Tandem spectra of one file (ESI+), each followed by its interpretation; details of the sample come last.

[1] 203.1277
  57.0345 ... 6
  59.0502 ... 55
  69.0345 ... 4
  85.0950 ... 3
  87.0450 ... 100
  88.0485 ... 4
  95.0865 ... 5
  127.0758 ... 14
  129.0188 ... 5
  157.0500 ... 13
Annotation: Low-mass fragments fit 87.0450 C4H7O2+, 59.0502 C3H7O+, 57.0345 C3H5O+. It comes off at 2.3 min.

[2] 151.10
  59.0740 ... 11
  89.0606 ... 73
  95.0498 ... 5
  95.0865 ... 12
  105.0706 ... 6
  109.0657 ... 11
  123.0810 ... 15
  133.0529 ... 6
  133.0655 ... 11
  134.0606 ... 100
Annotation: Low-mass fragments fit 109.0657 C7H9O+, 105.0706 C8H9+, 95.0865 C7H11+, 95.0498 C6H7O+. It comes off at 2.3 min.

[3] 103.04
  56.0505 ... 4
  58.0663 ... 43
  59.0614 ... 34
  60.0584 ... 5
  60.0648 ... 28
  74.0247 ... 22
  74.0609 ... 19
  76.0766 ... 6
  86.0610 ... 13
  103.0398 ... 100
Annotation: Low-mass fragments fit 74.0247 C2H4NO2+. It comes off at 2.3 min.

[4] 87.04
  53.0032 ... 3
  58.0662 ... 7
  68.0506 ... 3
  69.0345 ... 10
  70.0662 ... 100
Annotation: Not annotated. It comes off at 2.2 min.

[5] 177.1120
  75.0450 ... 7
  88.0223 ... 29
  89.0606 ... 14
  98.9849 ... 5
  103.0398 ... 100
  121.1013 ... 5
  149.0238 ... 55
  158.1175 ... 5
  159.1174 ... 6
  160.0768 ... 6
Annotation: Low-mass fragments fit 103.0398 C4H7O3+, 89.0606 C4H9O2+, 75.0450 C3H7O2+. It comes off at 2.3 min.

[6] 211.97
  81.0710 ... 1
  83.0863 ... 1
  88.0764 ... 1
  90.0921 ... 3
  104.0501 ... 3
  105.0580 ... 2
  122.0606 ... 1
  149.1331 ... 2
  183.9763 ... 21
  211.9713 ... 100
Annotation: Unassigned. It comes off at 2.2 min.

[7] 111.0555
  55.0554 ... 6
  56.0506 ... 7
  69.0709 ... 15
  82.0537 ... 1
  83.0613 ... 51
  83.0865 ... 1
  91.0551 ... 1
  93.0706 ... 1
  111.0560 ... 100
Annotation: Low-mass fragments fit 83.0613 C4H7N2+, 56.0506 C3H6N+. It comes off at 2.2 min.

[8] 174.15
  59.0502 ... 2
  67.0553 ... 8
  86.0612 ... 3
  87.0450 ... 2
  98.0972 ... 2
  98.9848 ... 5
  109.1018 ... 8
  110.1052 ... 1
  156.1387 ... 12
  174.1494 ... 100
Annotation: Low-mass fragments fit 98.0972 C6H12N+, 87.0450 C4H7O2+, 86.0612 C4H8NO+, 59.0502 C3H7O+. It comes off at 2.2 min.

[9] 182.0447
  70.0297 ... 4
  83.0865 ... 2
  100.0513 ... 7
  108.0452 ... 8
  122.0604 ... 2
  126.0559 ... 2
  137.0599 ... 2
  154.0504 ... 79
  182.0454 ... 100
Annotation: Low-mass fragments fit 108.0452 C6H6NO+, 70.0297 C3H4NO+. It comes off at 2.4 min.

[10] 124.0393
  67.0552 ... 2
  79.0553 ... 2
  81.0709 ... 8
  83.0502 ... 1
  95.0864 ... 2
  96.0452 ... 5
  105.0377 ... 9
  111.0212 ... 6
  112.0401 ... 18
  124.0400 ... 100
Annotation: Low-mass fragments fit 96.0452 C5H6NO+. It comes off at 2.3 min.

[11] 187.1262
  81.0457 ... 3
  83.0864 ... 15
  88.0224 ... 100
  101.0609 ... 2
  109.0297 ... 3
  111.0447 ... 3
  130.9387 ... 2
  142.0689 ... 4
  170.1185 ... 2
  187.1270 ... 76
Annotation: Low-mass fragments fit 83.0864 C6H11+. It comes off at 2.4 min.

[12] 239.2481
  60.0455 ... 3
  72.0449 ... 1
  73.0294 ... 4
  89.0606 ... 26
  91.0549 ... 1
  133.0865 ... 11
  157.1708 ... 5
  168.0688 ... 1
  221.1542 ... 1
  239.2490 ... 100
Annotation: Low-mass fragments fit 157.1708 C9H21N2+. It comes off at 2.3 min.

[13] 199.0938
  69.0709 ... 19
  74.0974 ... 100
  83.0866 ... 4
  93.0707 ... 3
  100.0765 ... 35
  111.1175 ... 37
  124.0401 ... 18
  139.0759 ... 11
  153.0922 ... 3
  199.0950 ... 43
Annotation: Low-mass fragments fit 69.0709 C5H9+. It comes off at 2.3 min.

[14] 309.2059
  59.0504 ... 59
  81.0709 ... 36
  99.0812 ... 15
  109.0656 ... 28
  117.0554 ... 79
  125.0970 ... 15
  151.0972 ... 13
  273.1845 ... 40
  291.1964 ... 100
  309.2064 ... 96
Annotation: Low-mass fragments fit 125.0970 C8H13O+, 117.0554 C5H9O3+, 109.0656 C7H9O+, 99.0812 C6H11O+, 81.0709 C6H9+. It comes off at 2.4 min.

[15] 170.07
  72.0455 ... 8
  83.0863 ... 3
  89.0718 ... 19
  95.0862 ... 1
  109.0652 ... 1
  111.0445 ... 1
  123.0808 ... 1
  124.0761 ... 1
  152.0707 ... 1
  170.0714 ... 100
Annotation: Low-mass fragments fit 89.0718 C3H9N2O+. It comes off at 2.4 min.

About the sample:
Species: Paenibacillus_sp
MS platform: Q Exactive
Preparation in this study: Spent medium analysed by LC-MS/MS on a Q Exactive in positive mode.
Method: Q Exactive, positive mode, LC-MS/MS
Strain: URHA0014
Material: spent medium
Treatment: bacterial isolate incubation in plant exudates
Title: Avena isolates exudates uptake
Repository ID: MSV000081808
